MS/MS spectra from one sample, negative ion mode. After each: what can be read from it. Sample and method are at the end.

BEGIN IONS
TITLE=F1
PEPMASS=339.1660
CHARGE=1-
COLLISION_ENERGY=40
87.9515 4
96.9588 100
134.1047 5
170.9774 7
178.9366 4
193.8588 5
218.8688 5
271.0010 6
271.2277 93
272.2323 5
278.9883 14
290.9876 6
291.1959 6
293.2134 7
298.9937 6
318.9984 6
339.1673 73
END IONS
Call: Tentative composition C15H31O4S2-. This scan alone may not settle the call. The spectrum may be mixed. Eluted at 466 s.

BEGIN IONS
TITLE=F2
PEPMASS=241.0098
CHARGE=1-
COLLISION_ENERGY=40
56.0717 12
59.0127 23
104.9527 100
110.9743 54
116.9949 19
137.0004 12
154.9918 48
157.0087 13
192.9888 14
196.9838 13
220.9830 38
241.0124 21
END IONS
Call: Tentative composition C6H4F7O2-. This spectrum alone may not be enough to confirm it. The spectrum may be mixed. Eluted at 467 s.

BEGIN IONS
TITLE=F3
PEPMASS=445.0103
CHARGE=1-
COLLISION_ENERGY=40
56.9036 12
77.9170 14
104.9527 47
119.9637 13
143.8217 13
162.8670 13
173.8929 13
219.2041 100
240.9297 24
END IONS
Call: Reads as inorganic or metal-containing ion. The spectrum may be mixed. Eluted at 468 s.

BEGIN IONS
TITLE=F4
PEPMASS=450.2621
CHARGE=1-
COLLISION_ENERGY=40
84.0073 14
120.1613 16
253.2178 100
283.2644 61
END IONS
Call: Likely formula C21H42NO7P ([M-H]-, ion C21H41NO7P-). The spectrum may be mixed. Eluted at 470 s.

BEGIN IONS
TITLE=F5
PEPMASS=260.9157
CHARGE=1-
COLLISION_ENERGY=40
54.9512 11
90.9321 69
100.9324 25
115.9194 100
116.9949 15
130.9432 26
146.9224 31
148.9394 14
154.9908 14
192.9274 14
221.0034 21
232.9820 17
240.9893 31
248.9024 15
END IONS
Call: Reads as inorganic or metal-containing ion. The spectrum may be mixed. Eluted at 471 s.

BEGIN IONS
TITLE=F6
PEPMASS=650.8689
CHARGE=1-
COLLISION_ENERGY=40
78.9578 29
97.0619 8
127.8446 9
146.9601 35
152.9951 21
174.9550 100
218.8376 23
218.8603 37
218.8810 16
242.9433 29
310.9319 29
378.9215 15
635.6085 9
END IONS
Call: Reads as inorganic or metal-containing ion. Eluted at 475 s.

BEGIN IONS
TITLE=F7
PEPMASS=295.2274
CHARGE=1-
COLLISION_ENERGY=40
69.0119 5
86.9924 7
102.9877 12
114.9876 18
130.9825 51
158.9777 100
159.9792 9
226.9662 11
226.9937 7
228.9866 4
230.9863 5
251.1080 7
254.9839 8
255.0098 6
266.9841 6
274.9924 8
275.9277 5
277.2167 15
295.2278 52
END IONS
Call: Tentative composition C18H31O3-. Much of the strong signal is not assigned to this ion. The spectrum may be mixed. Eluted at 476 s.

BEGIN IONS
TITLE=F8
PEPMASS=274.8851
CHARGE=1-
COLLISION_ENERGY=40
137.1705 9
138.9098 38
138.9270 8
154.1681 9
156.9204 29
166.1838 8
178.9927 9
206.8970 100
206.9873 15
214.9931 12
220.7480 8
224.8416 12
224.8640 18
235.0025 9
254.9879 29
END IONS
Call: Reads as inorganic or metal-containing ion. The spectrum may be mixed. Eluted at 477 s.

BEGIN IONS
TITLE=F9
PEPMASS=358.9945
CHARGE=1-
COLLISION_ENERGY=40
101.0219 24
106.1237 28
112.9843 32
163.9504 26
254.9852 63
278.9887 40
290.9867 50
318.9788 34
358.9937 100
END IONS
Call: Reads as inorganic or metal-containing ion. Eluted at 479 s.

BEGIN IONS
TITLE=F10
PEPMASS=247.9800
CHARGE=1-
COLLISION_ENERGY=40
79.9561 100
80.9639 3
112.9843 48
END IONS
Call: Reads as inorganic or metal-containing ion. Eluted at 480 s.

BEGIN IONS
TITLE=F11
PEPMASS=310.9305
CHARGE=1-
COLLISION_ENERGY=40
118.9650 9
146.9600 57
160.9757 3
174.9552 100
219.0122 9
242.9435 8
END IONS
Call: Reads as inorganic or metal-containing ion. Eluted at 480 s.

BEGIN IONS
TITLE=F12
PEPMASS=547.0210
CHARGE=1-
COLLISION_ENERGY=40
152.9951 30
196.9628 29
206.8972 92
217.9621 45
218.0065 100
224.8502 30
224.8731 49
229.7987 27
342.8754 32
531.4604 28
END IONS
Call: Reads as inorganic or metal-containing ion. Eluted at 482 s.

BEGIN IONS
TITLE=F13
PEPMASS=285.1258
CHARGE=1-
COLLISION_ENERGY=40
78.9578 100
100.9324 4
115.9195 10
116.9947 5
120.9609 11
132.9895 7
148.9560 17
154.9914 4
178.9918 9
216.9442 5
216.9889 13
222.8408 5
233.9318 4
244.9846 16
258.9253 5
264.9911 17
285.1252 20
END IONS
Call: Tentative composition C14H22O4P-. The spectrum may be mixed. Eluted at 482 s.
Ranked candidates for C14H23O4P [M-H]-: (4-octylphenyl) dihydrogen phosphate, CCCCCCCCc1ccc(OP(=O)(O)O)cc1 0.07; (2,4-ditert-butylphenyl) dihydrogen phosphate, CC(C)(C)c1ccc(OP(=O)(O)O)c(C(C)(C)C)c1 0.06; (3,5-ditert-butylphenyl) dihydrogen phosphate, CC(C)(C)c1cc(OP(=O)(O)O)cc(C(C)(C)C)c1 0.03; not listed 0.84

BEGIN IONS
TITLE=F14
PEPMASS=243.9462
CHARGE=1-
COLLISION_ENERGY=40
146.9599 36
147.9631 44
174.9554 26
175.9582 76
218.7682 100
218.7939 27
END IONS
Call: Reads as inorganic or metal-containing ion. Eluted at 482 s.

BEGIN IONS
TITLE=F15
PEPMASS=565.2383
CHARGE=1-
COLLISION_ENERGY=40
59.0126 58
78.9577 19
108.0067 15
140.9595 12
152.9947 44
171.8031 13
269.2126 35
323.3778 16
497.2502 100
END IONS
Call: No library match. Formula candidates: C25H42O12P-, score 0.29; C32H38O7P-, score 0.18. Eluted at 484 s.

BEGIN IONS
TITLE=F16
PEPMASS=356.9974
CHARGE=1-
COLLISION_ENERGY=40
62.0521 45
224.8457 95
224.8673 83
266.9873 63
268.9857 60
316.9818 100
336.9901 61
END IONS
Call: Reads as inorganic or metal-containing ion. Eluted at 486 s.

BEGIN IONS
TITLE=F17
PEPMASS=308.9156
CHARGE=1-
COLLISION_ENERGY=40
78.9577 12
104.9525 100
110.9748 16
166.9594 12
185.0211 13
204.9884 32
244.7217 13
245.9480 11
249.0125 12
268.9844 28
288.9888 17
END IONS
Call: Reads as inorganic or metal-containing ion. The spectrum may be mixed. Eluted at 488 s.

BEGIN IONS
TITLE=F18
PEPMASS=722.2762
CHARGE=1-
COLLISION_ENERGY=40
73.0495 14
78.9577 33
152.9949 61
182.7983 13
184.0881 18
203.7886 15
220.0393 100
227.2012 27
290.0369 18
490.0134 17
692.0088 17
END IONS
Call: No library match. Formula candidates: C31H49NO16P-, score 0.50. Eluted at 488 s.

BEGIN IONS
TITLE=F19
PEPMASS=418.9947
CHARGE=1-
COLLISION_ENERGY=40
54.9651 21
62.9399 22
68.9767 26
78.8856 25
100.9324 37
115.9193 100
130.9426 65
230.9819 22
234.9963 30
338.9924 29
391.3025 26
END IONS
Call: Reads as inorganic or metal-containing ion. The spectrum may be mixed. Eluted at 490 s.

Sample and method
Source: Edwardsiella tarda
MS platform: Agilent 6470A
Treatment: exogenous L-arginine
Strain: ATCC 15947
Medium: M9 minimal medium
Material: Bacterial cells
Time: 5 h
Sample metadata: sample source: Wild-type
Project: Impact of Exogenous Arginine Addition on the Bacterial Metabolome
Accession: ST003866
